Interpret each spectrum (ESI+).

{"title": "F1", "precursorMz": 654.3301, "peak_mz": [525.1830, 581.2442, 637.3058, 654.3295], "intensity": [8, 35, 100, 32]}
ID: [M+NH4]+ of C33H50O8P2; best candidate, uncertain: CC(C)(C)c1ccc(OP2(=O)OCC3(CO2)COP(=O)(Oc2ccc(C(C)(C)C)cc2C(C)(C)C)OC3)c(C(C)(C)C)c1. Estimated probability 0.63. Observed at 2.7 min.
Peak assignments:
- 654.3295 = C33H54NO8P2+ precursor
- 637.3058 = C33H51O8P2+
- 581.2442 = C29H43O8P2+
- 525.1830 = C25H35O8P2+
Ranked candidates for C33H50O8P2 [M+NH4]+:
- CC(C)(C)c1ccc(OP2(=O)OCC3(CO2)COP(=O)(Oc2ccc(C(C)(C)C)cc2C(C)(C)C)OC3)c(C(C)(C)C)c1: 63%
- none of these: 37%

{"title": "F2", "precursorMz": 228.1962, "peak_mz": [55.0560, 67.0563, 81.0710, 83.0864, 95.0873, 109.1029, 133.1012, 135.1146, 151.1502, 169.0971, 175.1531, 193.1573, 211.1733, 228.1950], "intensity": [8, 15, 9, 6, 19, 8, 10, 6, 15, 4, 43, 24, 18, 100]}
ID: Ion formula C13H26NO2+; adduct and structure open. This scan alone may not settle the call. Observed at 3.0 min.

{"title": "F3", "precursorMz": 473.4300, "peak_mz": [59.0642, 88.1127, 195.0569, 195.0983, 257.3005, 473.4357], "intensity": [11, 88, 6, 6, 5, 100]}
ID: Fragments with one fitting formula: 88.1127 C5H14N+. Tentative formulas, best first: C27H57N2O4+ 0.13. Observed at 3.1 min.

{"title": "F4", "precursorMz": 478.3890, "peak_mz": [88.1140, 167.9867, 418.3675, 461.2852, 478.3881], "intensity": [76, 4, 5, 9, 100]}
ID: Ion formula probably C29H52NO4+. This scan alone may not settle the call. Observed at 3.1 min.

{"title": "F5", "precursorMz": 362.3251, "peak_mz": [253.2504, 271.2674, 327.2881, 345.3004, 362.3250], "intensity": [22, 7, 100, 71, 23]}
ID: Probably MG 17:0, C20H40O4, as [M+NH4]+. Estimated probability 0.83. Observed at 3.3 min.
Peak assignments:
- 362.3250 = C20H44NO4+ precursor
- 345.3004 = C20H41O4+
- 327.2881 = C20H39O3+

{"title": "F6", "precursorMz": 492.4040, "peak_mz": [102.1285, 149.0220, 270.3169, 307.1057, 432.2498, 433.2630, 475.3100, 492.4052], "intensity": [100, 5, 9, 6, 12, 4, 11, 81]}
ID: Ion formula probably C30H54NO4+. This scan alone may not settle the call. Estimated probability 0.79. Observed at 3.4 min.
Peak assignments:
- 492.4052 = C30H54NO4+ precursor
- 270.3169 = C18H40N+

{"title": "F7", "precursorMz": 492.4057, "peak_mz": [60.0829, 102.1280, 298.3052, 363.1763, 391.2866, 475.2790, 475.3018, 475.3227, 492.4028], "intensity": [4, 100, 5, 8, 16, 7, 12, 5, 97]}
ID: Ion formula probably C30H54NO4+. This scan alone may not settle the call. Estimated probability 0.72. Observed at 3.6 min.
Peak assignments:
- 492.4028 = C30H54NO4+ precursor
- 391.2866 = C24H39O4+
- 102.1280 = C6H16N+

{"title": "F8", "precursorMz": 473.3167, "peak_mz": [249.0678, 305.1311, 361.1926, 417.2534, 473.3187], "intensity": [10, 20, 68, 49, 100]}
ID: Ion formula probably C29H46O3P+. Estimated probability 0.72. Observed at 4.8 min.
Peak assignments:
- 473.3187 = C29H46O3P+ precursor
- 417.2534 = C25H38O3P+
- 361.1926 = C21H30O3P+
- 305.1311 = C17H22O3P+
- 249.0678 = C13H14O3P+
Ranked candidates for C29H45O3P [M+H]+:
- CC(C)(C)c1ccc(OP(C)(=O)Oc2ccc(C(C)(C)C)cc2C(C)(C)C)c(C(C)(C)C)c1: 30%
- bis(2,4-ditert-butylphenyl) methyl phosphite, COP(Oc1ccc(C(C)(C)C)cc1C(C)(C)C)Oc1ccc(C(C)(C)C)cc1C(C)(C)C: 11%
- Cc1cc(C(C)(C)C)c(OP(O)Oc2ccc(C(C)(C)C)cc2C(C)(C)C)c(C(C)(C)C)c1: 4%
- Cc1cc(C(C)(C)C)cc(C(C)(C)C)c1OP(O)Oc1ccc(C(C)(C)C)cc1C(C)(C)C: 3%
- none of these: 52%

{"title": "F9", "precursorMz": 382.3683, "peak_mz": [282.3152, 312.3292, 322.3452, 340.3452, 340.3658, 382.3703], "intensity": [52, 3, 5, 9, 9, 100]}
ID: Tentative formulas, best first: C24H48NO2+ 0.67. The first would be C24H47NO2 as [M+H]+. Under C24H48NO2+: peaks explained: 322.3452 C22H44N+, 282.3152 C19H40N+. Observed at 6.4 min.

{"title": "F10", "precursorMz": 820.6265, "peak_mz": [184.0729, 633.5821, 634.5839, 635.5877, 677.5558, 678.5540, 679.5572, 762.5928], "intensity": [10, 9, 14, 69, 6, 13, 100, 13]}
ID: Probably PC O-40:6, C48H86NO7P, as [M+H]+. This scan alone may not settle the call. Estimated probability 0.71. Observed at 6.9 min.
Peak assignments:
- 762.5928 = C46H83O6P+•
- 633.5821 = C41H77O4+
- 184.0729 = C5H15NO4P+

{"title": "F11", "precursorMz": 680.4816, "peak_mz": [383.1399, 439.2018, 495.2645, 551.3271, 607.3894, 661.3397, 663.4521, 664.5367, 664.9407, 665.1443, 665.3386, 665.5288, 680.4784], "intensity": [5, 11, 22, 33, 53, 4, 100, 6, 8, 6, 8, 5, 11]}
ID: [M+NH4]+ of C42H63O4P; best candidate, uncertain: Tris(2,4-di-tert-butylphenyl)phosphate, CC(C)(C)c1ccc(OP(=O)(Oc2ccc(C(C)(C)C)cc2C(C)(C)C)Oc2ccc(C(C)(C)C)cc2C(C)(C)C)c(C(C)(C)C)c1. Estimated probability 0.60. Observed at 7.6 min.
Peak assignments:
- 680.4784 = C42H67NO4P+ precursor
- 663.4521 = C42H64O4P+
- 607.3894 = C38H56O4P+
- 551.3271 = C34H48O4P+
- 495.2645 = C30H40O4P+
- 439.2018 = C26H32O4P+
- 383.1399 = C22H24O4P+
Ranked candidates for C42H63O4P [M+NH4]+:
- Tris(2,4-di-tert-butylphenyl)phosphate, CC(C)(C)c1ccc(OP(=O)(Oc2ccc(C(C)(C)C)cc2C(C)(C)C)Oc2ccc(C(C)(C)C)cc2C(C)(C)C)c(C(C)(C)C)c1: 60%
- tris(3,5-ditert-butylphenyl) phosphate, CC(C)(C)c1cc(OP(=O)(Oc2cc(C(C)(C)C)cc(C(C)(C)C)c2)Oc2cc(C(C)(C)C)cc(C(C)(C)C)c2)cc(C(C)(C)C)c1: 4%
- none of these: 36%

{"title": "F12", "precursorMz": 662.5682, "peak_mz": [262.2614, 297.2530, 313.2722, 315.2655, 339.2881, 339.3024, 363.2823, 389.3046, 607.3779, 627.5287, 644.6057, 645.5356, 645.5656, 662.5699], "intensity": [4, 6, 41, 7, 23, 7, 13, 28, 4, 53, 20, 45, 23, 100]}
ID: Ion formula probably C41H76NO5+. This scan alone may not settle the call. Observed at 7.9 min.

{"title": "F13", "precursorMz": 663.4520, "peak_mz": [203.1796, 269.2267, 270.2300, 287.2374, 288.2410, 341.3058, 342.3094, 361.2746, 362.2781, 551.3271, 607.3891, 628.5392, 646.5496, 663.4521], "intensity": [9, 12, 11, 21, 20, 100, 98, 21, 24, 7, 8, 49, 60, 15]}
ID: Ion formula probably C42H64O4P+. Observed at 8.1 min.

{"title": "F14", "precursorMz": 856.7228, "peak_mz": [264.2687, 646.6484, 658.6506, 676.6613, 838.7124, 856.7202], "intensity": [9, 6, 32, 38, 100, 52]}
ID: Tentatively the lipid HexCer 44:1;O3 (C50H97NO9, [M+H]+). Estimated probability 0.50. Observed at 8.7 min.
Peak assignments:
- 856.7202 = C50H98NO9+ precursor
- 838.7124 = C50H96NO8+
- 676.6613 = C44H86NO3+
- 658.6506 = C44H84NO2+
- 646.6484 = C43H84NO2+
- 264.2687 = C18H34N+

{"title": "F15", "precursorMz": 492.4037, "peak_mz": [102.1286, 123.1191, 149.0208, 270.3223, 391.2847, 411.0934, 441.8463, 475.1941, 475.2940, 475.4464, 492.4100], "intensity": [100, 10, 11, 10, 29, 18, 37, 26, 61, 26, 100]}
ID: Ion formula probably C30H54NO4+. This scan alone may not settle the call. Observed at 8.8 min.

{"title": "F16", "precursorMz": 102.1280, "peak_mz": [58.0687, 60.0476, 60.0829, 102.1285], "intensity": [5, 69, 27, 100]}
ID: Ion formula probably C6H16N+. Observed at 8.8 min.

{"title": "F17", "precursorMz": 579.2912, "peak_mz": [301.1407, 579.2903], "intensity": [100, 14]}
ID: Ion formula probably C32H44NaO8+. Estimated probability 0.82. Observed at 9.1 min.
Peak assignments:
- 579.2903 = C32H44NaO8+ precursor
- 301.1407 = C16H22NaO4+

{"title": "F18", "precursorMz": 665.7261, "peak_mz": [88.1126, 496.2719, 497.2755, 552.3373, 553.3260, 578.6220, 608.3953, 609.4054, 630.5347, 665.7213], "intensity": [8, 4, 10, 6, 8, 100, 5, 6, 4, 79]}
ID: Fragments with one fitting formula: 88.1126 C5H14N+. Tentative formulas, best first: C44H93N2O+ 0.14. Observed at 9.5 min.

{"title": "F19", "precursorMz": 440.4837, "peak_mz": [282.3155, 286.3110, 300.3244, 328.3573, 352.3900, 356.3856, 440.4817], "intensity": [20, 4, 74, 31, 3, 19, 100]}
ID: Ion formula C29H62NO+; adduct and structure open. This scan alone may not settle the call. Observed at 9.9 min.

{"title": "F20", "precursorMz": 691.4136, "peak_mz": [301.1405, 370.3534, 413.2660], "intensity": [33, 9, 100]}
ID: Ion formula probably C40H60NaO8+. Estimated probability 0.68. Observed at 10.7 min.
Peak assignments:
- 413.2660 = C24H38NaO4+
- 301.1405 = C16H22NaO4+

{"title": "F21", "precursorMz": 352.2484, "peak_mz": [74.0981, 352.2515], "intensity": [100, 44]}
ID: Ion formula C20H34NO4+; adduct and structure open. This scan alone may not settle the call. Observed at 10.7 min.

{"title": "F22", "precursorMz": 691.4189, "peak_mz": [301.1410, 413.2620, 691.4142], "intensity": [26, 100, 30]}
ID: Ion formula probably C40H60NaO8+. This scan alone may not settle the call. Some main peaks are unassigned, so the spectrum may be mixed. Observed at 11.0 min.

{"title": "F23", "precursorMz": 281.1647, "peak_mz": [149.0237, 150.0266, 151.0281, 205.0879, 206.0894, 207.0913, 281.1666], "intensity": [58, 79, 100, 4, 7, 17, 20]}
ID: Ion formula probably C16H23O4+. The selected precursor is its M+2 isotope peak. Observed at 11.3 min.

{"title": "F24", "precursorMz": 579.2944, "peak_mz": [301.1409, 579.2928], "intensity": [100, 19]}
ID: Ion formula C32H44NaO8+; adduct and structure open. This scan alone may not settle the call. Estimated probability 0.94. Observed at 11.5 min.
Peak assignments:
- 579.2928 = C32H44NaO8+ precursor
- 301.1409 = C16H22NaO4+

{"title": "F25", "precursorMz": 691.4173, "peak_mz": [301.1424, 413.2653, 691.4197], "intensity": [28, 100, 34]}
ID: Ion formula probably C40H60NaO8+. Estimated probability 0.84. Observed at 11.5 min.
Peak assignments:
- 691.4197 = C40H60NaO8+ precursor
- 413.2653 = C24H38NaO4+

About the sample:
Species: Mus musculus
Run details: strain: C57BL/6; material: dorsal root ganglia; treatment: high-fat diet; time: 16 weeks of age
Project: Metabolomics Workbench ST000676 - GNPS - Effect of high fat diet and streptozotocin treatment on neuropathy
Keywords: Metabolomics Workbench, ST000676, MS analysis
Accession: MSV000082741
